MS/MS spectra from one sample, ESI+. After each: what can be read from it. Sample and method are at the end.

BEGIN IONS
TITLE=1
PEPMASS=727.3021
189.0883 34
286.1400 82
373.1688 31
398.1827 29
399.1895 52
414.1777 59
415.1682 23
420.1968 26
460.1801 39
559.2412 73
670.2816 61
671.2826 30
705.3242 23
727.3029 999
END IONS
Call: C31H44N8NaO11+; most likely C31H44N8O11 as [M+Na]+. No structure assigned. Another ion of the same compound would help confirm this. (p = 0.75). It comes off at 146 s.

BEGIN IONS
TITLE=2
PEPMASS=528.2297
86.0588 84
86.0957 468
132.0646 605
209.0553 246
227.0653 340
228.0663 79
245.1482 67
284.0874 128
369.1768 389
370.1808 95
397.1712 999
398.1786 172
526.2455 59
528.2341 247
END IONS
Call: Fragments with one fitting formula: 132.0646 C5H10NO3+, 86.0957 C5H12N+, 86.0588 C4H8NO+. Commonly read as 86.0957 (leucine or isoleucine immonium), though other structures fit. No formula scored well. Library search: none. It comes off at 154 s.

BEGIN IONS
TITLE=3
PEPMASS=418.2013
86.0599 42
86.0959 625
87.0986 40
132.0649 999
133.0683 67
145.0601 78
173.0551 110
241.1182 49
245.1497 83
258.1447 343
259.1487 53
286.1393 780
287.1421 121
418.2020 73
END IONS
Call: C17H29N4O8+; most likely C17H28N4O8 as [M+H]+. No structure assigned. What was isolated is the M+1 isotope of that ion. (p = 0.85). It comes off at 142 s.

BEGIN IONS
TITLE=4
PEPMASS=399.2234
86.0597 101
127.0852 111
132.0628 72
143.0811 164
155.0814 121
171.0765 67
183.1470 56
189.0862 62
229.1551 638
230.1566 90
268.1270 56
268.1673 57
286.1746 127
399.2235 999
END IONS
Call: C18H31N4O6+; most likely C18H30N4O6 as [M+H]+. No structure assigned. (p = 0.77). It comes off at 152 s.
Chance of each structure for C18H30N4O6 [M+H]+: CCC(C)C(NC(=O)C1CCCN1C(=O)C1CC(O)CN1C(=O)CN)C(=O)O (in silico) 0.11; CCC(C)C(NC(=O)C1CCCN1C(=O)C(CCC(N)=O)NC(C)=O)C(=O)O (in silico) 0.04; not listed 0.85

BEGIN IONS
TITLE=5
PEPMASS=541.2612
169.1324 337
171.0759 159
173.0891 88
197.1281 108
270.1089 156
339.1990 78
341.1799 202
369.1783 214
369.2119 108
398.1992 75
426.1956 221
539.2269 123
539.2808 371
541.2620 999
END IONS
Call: C23H37N6O9+; most likely C23H36N6O9 as [M+H]+. No structure assigned. Class: Polypeptides. A better scan would help confirm this. (p = 0.92). It comes off at 148 s.

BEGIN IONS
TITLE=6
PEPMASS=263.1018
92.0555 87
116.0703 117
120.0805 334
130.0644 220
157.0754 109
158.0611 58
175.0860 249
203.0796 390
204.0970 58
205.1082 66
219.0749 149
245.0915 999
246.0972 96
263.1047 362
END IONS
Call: Mass differences fit H2O to 245.0915, C2H4O2 to 203.0796. Tentatively O=C(O)CC1NC(=O)C(Cc2ccccc2)NC1=O or a related isomer (C13H14N2O4, [M+H]+). (p = 0.59). It comes off at 154 s.
Chance of each structure for C13H14N2O4 [M+H]+: O=C(O)CC1NC(=O)C(Cc2ccccc2)NC1=O 0.59; not listed 0.41

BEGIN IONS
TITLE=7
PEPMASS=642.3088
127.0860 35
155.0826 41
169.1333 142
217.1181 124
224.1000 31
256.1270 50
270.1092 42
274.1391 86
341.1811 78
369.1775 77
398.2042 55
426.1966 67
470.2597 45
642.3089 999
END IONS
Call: C27H44N7O11+; most likely C27H43N7O11 as [M+H]+. No structure assigned. (p = 0.76). It comes off at 146 s.

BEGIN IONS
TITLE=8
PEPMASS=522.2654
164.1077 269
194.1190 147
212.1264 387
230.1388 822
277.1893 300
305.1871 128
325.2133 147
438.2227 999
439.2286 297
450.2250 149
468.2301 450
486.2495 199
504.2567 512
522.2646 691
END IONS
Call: Mass differences fit 3 H2O to 468.2301. Tentative composition C22H40N3O11+. (p = 0.60). It comes off at 148 s.

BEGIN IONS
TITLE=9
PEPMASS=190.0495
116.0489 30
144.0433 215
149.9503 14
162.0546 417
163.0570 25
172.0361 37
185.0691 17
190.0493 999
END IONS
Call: Mass differences fit CO to 162.0546, CH2O2 to 144.0433. [M+H]+ of C10H7NO3; best candidate, uncertain: Kynurenic acid, O=C(O)c1cc(=O)c2ccccc2[nH]1. A better scan would help confirm this. (p = 0.54). It comes off at 144 s.
Chance of each structure for C10H7NO3 [M+H]+: Kynurenic acid, O=C(O)c1cc(=O)c2ccccc2[nH]1 0.54; 8-hydroxy-2-quinolinecarboxylic acid, O=C(O)c1ccc2cccc(O)c2n1 0.10; not listed 0.36

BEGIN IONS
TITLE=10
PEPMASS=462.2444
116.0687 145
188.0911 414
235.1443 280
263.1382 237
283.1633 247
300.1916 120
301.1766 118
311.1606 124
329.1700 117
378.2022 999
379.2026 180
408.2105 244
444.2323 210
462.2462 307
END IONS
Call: Mass differences fit H2O to 444.2323, 3 H2O to 408.2105, C6H10O5 to 300.1916. C20H36N3O9+; most likely C20H35N3O9 as [M+H]+. No structure assigned. (p = 0.85). It comes off at 154 s.
Chance of each structure for C20H35N3O9 [M+H]+: CC(C)CC(NC(=O)C(C)NCC(=O)C(O)C(O)C(O)CO)C(=O)N1CCCC1C(=O)O (in silico) 0.11; CCC(C)C(NC(=O)C(C)NCC(=O)C(O)C(O)C(O)CO)C(=O)N1CCCC1C(=O)O (in silico) 0.04; not listed 0.85

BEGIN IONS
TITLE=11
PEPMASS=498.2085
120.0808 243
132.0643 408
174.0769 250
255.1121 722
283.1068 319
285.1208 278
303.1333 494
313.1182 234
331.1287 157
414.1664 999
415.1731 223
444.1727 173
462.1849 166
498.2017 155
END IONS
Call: Mass differences fit 2 H2O to 462.1849. Tentative composition C22H32N3O10+. (p = 0.52). It comes off at 144 s.

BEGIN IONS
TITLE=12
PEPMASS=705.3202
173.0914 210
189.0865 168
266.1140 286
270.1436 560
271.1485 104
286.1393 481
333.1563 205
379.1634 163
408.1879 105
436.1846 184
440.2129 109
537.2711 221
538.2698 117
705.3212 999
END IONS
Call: Tentative composition C31H45N8O11+. (p = 0.81). It comes off at 147 s.

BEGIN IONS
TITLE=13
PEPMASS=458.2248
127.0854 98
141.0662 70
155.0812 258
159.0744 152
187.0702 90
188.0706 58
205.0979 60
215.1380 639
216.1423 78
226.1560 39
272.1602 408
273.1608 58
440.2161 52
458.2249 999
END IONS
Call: Tentative composition C19H32N5O8+. (p = 0.82). It comes off at 141 s.

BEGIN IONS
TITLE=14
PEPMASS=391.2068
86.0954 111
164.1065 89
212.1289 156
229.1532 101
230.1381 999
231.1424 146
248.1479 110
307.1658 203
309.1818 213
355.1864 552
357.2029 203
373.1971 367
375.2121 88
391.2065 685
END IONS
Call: Mass differences fit C6H10O5 to 229.1532. C17H31N2O8+; most likely C17H30N2O8 as [M+H]+. No structure assigned. (p = 0.79). It comes off at 142 s.

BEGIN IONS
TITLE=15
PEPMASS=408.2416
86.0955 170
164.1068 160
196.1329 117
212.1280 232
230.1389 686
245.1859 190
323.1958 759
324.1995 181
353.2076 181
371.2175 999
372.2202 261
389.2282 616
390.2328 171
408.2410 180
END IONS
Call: Fragments with one fitting formula: 164.1068 C10H14NO+, 86.0955 C5H12N+. Commonly read as 86.0955 (leucine or isoleucine immonium), though other structures fit. No formula scored well. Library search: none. It comes off at 154 s.

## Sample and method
Species: Homo sapiens
Instrument: maXis
Preparation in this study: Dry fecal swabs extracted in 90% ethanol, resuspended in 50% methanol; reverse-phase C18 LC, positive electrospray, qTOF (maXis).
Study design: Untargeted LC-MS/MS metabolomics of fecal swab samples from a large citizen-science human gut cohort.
Material: feces
Clinical group: unhealthy (not otherwise specified)
Extract: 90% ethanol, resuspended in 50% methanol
Data set: AmericanGut3K dataset
Keywords: Fecal
